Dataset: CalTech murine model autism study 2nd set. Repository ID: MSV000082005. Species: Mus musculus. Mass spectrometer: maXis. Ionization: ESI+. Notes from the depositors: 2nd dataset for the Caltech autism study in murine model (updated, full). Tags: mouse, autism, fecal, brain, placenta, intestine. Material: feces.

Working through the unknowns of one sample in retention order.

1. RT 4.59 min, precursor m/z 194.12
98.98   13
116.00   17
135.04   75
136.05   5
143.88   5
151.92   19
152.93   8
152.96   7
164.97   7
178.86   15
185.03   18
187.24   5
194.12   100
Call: Best ion formula, uncertain: C11H16NO2+. A better scan would help confirm this.

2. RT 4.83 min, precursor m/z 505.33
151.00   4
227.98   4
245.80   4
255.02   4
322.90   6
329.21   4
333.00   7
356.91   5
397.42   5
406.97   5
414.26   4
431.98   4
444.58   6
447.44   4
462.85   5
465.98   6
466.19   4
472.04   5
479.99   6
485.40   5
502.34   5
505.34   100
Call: Best ion formula, uncertain: C24H50NaO9+. Another ion of the same compound would help confirm this.

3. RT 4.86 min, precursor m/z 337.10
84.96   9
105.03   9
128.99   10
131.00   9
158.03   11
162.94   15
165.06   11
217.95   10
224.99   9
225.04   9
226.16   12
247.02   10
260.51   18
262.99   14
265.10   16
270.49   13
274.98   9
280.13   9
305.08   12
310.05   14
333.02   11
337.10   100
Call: Best ion formula, uncertain: C18H18NaO5+. This spectrum alone may not be enough to confirm it.

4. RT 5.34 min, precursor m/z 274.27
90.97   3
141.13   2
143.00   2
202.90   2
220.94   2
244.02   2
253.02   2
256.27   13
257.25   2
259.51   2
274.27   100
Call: Best ion formula, uncertain: C16H36NO2+. A better scan would help confirm this.

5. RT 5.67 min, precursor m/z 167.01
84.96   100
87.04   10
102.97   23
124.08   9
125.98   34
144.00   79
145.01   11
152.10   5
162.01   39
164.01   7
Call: Probably not a sample metabolite as such: calcium adduct ion, CaC5H7N2O2+. A better scan would help confirm this.

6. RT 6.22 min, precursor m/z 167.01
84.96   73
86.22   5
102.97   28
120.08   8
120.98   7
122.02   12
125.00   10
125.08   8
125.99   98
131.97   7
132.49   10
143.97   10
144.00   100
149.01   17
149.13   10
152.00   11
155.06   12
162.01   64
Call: Reads as inorganic or metal-containing ion. A better scan would help confirm this.

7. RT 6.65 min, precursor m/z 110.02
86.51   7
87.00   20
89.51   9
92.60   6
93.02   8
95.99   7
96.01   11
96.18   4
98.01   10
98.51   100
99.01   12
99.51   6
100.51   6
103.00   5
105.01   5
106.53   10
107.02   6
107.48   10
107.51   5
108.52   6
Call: Probably not a sample metabolite as such: magnesium adduct ion, MgC2H7O2Na+. A better scan would help confirm this.

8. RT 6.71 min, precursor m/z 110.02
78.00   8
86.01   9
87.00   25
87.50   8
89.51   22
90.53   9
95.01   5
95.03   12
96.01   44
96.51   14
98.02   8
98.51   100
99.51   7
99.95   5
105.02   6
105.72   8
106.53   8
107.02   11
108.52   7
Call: Probably not a sample metabolite as such: magnesium adduct ion, MgC2H7O2Na+. A better scan would help confirm this.

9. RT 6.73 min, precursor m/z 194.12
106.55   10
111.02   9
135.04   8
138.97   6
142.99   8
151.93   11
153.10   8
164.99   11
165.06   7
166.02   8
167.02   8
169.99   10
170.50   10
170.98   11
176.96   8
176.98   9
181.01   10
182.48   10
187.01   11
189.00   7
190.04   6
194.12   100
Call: Best ion formula, uncertain: C11H16NO2+. A better scan would help confirm this.

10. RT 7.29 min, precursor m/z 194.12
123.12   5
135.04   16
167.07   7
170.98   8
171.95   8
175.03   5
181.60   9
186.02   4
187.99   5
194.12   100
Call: Best ion formula, uncertain: C11H16NO2+. A better scan would help confirm this.

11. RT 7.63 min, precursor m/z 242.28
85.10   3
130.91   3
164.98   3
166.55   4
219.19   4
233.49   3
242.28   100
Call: Best ion formula, uncertain: C16H36N+. A better scan would help confirm this.

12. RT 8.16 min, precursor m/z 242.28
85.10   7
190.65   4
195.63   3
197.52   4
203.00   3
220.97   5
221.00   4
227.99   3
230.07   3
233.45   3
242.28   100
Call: Best ion formula, uncertain: C16H36N+. A better scan would help confirm this.

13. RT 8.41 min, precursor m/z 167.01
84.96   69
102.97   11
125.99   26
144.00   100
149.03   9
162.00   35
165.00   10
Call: Reads as inorganic or metal-containing ion. A better scan would help confirm this.

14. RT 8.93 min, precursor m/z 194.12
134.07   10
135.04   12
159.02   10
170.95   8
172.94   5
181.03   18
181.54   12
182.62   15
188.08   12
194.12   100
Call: Best ion formula, uncertain: C11H16NO2+. A better scan would help confirm this.

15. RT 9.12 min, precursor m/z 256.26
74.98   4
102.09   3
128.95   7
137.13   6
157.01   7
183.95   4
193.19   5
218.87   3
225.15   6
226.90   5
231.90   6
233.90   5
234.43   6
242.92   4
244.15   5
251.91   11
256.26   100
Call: Best ion formula, uncertain: C16H34NO+. A better scan would help confirm this.

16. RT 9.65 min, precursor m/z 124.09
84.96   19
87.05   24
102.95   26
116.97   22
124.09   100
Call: Best ion formula, uncertain: C6H10N3+. A better scan would help confirm this.

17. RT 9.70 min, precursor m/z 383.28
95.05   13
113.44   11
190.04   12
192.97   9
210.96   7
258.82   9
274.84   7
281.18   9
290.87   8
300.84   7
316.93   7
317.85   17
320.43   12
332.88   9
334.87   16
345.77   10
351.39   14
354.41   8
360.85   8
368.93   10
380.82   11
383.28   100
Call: Best ion formula, uncertain: C20H40NaO5+. Another ion of the same compound would help confirm this.

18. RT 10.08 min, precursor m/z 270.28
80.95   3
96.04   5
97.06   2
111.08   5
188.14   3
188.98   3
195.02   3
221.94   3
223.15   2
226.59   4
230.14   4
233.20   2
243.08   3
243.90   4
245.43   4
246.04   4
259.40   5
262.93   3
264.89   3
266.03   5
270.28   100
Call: Best ion formula, uncertain: C17H36NO+. A better scan would help confirm this.

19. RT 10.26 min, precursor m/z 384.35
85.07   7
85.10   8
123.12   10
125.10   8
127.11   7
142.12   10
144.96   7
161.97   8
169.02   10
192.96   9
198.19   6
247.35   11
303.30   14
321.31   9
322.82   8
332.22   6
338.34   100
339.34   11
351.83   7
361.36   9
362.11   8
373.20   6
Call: Composition C23H46NO3+; not identified further. A better scan would help confirm this.

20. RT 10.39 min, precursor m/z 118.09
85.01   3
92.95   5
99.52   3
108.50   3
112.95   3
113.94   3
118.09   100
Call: Best ion formula, uncertain: C5H12NO2+. A better scan would help confirm this.

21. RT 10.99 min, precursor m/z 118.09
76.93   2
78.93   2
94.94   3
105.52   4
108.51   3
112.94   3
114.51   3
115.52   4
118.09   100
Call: Best ion formula, uncertain: C5H12NO2+. A better scan would help confirm this.

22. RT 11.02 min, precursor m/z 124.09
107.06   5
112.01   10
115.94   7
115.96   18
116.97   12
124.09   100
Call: Best ion formula, uncertain: C6H10N3+. A better scan would help confirm this.
